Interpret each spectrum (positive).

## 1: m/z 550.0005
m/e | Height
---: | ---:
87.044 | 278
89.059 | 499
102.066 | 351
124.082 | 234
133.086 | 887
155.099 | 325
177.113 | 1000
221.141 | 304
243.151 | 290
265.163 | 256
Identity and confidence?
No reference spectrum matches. No confident formula. Low-mass fragments fit 89.059 C4H9O2+, 87.044 C4H7O2+. Retention 3.9 min.

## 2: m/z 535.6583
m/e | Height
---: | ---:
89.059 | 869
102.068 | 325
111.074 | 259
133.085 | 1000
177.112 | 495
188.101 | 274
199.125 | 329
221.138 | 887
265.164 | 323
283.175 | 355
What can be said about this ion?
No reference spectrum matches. No confident formula. Low-mass fragments fit 89.059 C4H9O2+. Retention 3.9 min.

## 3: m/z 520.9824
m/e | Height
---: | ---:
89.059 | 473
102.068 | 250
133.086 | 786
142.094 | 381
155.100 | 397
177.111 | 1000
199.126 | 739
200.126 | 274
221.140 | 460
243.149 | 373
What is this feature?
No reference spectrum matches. No confident formula. Low-mass fragments fit 89.059 C4H9O2+. Retention 3.9 min.

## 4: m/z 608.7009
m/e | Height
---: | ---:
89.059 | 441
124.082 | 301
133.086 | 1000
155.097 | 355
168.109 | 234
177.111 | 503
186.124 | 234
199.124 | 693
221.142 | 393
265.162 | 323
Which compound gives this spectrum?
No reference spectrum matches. No confident formula. Low-mass fragments fit 89.059 C4H9O2+. Retention 4.0 min.

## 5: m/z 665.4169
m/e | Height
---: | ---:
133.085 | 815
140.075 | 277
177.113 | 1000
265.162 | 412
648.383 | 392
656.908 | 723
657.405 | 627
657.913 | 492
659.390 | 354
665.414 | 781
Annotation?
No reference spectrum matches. No confident formula. Retention 3.8 min.

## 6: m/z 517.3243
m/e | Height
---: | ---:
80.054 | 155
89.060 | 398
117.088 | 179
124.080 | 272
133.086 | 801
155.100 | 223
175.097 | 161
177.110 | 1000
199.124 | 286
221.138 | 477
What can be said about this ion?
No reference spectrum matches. No confident formula. Low-mass fragments fit 89.060 C4H9O2+. Retention 3.9 min.

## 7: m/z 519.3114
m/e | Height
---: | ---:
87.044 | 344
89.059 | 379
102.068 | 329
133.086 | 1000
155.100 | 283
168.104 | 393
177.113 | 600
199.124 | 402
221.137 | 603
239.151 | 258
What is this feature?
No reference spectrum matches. No confident formula. Low-mass fragments fit 89.059 C4H9O2+, 87.044 C4H7O2+. Retention 3.9 min.

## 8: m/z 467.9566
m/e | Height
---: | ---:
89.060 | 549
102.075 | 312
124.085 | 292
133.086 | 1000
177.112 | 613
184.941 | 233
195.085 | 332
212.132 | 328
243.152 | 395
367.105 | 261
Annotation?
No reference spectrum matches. No confident formula. Low-mass fragments fit 89.060 C4H9O2+. Retention 3.8 min.

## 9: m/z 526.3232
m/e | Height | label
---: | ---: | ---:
89.060 | 628 | C4H9O2+
102.065 | 336 | 
133.086 | 1000 | C6H13O3+
177.112 | 863 | C8H17O4+
221.141 | 545 | 
243.193 | 329 | 
252.153 | 332 | 
265.164 | 585 | C12H25O6+
283.179 | 365 | 
309.191 | 375 | C14H29O7+
Identity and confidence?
Best ion formula, uncertain: C24H48NO11+. Retention 3.9 min.

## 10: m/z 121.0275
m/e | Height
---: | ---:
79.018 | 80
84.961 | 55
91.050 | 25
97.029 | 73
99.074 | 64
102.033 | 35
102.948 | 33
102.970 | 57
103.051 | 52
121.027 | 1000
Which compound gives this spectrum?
Best ion formula, uncertain: C7H5O2+. Another ion of the same compound would help confirm this. Retention 3.8 min.

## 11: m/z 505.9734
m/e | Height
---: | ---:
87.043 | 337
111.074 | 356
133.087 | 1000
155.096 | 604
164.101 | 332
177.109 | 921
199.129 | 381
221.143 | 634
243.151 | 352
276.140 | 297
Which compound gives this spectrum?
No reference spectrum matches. No confident formula. Low-mass fragments fit 87.043 C4H7O2+. Retention 3.9 min.

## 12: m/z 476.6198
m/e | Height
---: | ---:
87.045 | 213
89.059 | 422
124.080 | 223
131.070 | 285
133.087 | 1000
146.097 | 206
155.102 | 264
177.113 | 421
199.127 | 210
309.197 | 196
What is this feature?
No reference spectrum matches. No confident formula. Low-mass fragments fit 146.097 C10H12N+, 89.059 C4H9O2+, 87.045 C4H7O2+. Retention 3.8 min.

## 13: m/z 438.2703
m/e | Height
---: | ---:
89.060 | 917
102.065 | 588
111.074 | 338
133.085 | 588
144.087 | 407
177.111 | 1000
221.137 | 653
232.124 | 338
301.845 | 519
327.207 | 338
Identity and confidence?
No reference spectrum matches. No confident formula. Low-mass fragments fit 102.065 C3H8N3O+, 89.060 C4H9O2+. Retention 3.8 min.

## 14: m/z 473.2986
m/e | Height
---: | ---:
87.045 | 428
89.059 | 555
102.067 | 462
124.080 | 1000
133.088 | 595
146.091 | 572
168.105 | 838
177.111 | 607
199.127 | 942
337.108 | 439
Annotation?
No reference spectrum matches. No confident formula. Low-mass fragments fit 146.091 C5H12N3O2+, 89.059 C4H9O2+, 87.045 C4H7O2+. Retention 3.8 min.

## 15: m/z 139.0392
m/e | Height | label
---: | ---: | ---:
84.980 | 13 | 
93.071 | 11 | 
95.049 | 219 | C6H7O+ (loss of CO2)
96.050 | 26 | 
121.028 | 175 | C7H5O2+ (loss of H2O)
121.066 | 20 | 
122.033 | 19 | 
126.960 | 13 | 
129.039 | 12 | 
139.039 | 1000 | precursor
Best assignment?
C7H7O3+; most likely C7H6O3 as [M+H]+. No structure assigned. A better scan would help confirm this. Retention 3.8 min.
Ranked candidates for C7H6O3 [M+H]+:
- 0.08 2-pyran-4-ylideneacetic acid, O=C(O)C=C1C=COC=C1
- 0.05 4-Hydroxybenzoic acid, O=C(O)c1ccc(O)cc1
- 0.04 3-hydroxybenzoic acid, O=C(O)c1cccc(O)c1
- 0.03 O=C(O)C1=CC=CC12CO2 (in silico)
- 0.80 other

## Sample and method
Organism listed for the study: Homo sapiens
Instrument: maXis
Run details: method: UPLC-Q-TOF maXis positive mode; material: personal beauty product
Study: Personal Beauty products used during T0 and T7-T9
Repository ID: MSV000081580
